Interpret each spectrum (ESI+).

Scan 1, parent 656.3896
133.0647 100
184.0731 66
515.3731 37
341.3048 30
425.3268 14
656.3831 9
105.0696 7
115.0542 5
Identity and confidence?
Best ion formula, uncertain: C34H59NO9P+. It comes off at 22.5 min.
Peak formulas, by exact mass: 515.3731 C32H51O5+; 425.3268 C25H45O5+; 341.3048 C21H41O3+; 184.0731 C5H15NO4P+; 133.0647 C9H9O+; 115.0542 C9H7+; 105.0696 C8H9+

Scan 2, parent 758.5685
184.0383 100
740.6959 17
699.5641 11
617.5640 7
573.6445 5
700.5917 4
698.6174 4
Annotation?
Best ion formula, uncertain: C42H81NO8P+. Likely class: Glycerophospholipids. It comes off at 22.5 min.
Peak formulas, by exact mass: 617.5640 C37H78O4P+; 184.0383 C11H6NO2+

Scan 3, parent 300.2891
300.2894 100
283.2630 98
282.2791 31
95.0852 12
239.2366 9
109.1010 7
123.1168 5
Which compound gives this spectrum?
Likely Palmitoylethanolamide, CCCCCCCCCCCCCCCC(=O)NCCO or a close isomer (C18H37NO2, [M+H]+). Likely class: Organonitrogen compounds. It comes off at 22.6 min.
Peak formulas, by exact mass: 300.2894 C18H38NO2+ (precursor); 283.2630 C18H35O2+; 282.2791 C18H36NO+; 239.2366 C16H31O+; 123.1168 C9H15+; 109.1010 C8H13+; 95.0852 C7H11+
Candidates for C18H37NO2 [M+H]+, with the chance of each: Palmitoylethanolamide, CCCCCCCCCCCCCCCC(=O)NCCO: 0.74; 2-aminoethyl hexadecanoate, CCCCCCCCCCCCCCCC(=O)OCCN: 0.04; something else: 0.22

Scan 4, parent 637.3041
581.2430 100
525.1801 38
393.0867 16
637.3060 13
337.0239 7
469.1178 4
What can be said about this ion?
Candidate ion formulas, none certain: C27H50NaO15+ (100% of fragment height). Neutral losses: C4H8 to 581.2430. It comes off at 22.7 min.

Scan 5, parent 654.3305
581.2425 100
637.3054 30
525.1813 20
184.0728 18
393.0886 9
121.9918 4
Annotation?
Best ion formula, uncertain: C33H54NO8P2+. It comes off at 22.7 min.
Peak formulas, by exact mass: 637.3054 C33H51O8P2+; 581.2425 C29H43O8P2+; 525.1813 C25H35O8P2+; 184.0728 C5H15NO4P+
Candidates for C33H50O8P2 [M+NH4]+, with the chance of each: CC(C)(C)c1ccc(OP2(=O)OCC3(CO2)COP(=O)(Oc2ccc(C(C)(C)C)cc2C(C)(C)C)OC3)c(C(C)(C)C)c1: 0.33; something else: 0.67

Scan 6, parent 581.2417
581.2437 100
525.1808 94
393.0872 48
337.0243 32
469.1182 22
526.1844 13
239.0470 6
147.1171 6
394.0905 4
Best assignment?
Neutral losses: C4H8 to 525.1808. By mass alone: 147.1171 C11H15+. It comes off at 22.7 min.

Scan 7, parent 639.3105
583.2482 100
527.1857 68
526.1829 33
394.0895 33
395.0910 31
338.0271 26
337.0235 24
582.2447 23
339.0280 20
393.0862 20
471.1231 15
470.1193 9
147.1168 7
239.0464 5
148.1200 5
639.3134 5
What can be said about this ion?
Neutral losses: C4H8 to 583.2482. By mass alone: 147.1168 C11H15+. It comes off at 22.8 min.

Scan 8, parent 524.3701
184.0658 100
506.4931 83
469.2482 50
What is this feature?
Best ion formula, uncertain: C26H55NO7P+. Some main peaks are unassigned, so the spectrum may be mixed. It comes off at 22.9 min.

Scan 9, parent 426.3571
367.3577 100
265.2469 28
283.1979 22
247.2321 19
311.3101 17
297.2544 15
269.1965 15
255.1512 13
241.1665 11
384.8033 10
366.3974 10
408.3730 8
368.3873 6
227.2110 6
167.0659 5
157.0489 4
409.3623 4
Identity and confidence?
Best ion formula, uncertain: C25H48NO4+. It comes off at 23.0 min.

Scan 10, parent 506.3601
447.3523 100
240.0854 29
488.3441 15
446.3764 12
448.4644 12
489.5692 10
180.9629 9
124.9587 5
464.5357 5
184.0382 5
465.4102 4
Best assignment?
Best ion formula, uncertain: C26H53NO6P+. It comes off at 23.1 min.

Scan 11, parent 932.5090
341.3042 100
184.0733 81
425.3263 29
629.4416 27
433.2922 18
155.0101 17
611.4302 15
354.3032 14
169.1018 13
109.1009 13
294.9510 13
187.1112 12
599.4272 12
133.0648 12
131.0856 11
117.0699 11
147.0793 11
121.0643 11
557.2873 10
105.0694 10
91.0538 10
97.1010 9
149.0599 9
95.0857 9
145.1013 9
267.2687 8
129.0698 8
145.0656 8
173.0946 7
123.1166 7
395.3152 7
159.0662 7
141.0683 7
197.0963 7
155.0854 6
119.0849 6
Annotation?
By mass alone: 169.1018 C13H13+, 155.0854 C12H11+, 145.1013 C11H13+, 131.0856 C10H11+, 129.0698 C10H9+, 123.1166 C9H15+, 119.0849 C9H11+, 117.0699 C9H9+, 109.1009 C8H13+, 105.0694 C8H9+, 97.1010 C7H13+, 95.0857 C7H11+, 91.0538 C7H7+. It comes off at 23.2 min.

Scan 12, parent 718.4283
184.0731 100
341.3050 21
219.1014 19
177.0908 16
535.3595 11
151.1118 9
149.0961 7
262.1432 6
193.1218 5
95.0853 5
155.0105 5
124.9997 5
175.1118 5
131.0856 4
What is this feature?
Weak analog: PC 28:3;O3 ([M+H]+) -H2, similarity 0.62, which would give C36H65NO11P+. Candidate ion formulas, none certain: C36H65NO11P+ (100% of fragment height). By mass alone: 95.0853 C7H11+. It comes off at 23.4 min.

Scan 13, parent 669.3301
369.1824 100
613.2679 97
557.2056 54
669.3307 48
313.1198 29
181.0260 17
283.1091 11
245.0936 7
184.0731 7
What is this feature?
Candidate ion formulas, none certain: C41H46N2NaO5+ (100% of fragment height). Neutral losses: C4H8 to 613.2679. It comes off at 23.5 min.

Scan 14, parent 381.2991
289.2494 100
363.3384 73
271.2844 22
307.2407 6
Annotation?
Composition C23H41O4+; not identified further. This scan alone may not settle the call. Some main peaks are unassigned, so the spectrum may be mixed. It comes off at 23.6 min.

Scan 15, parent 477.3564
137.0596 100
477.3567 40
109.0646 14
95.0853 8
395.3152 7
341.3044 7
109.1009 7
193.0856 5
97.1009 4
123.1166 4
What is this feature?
Candidate ion formulas, none certain: C29H49O5+ (100% of fragment height). If C29H49O5+: main product ions: 395.3152 C24H43O4+, 341.3044 C21H41O3+, 193.0856 C11H13O3+, 137.0596 C8H9O2+, 123.1166 C9H15+, 109.1009 C8H13+, 109.0646 C7H9O+, 97.1009 C7H13+, 95.0853 C7H11+. It comes off at 23.6 min.

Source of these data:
Species: Papio anubis
Acquired on: LTQ Orbitrap Velos (Thermo Scientific)
Material: fetal cardiac tissue
Project: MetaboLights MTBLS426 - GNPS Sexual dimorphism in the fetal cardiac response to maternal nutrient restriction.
Keywords: Papio anubis
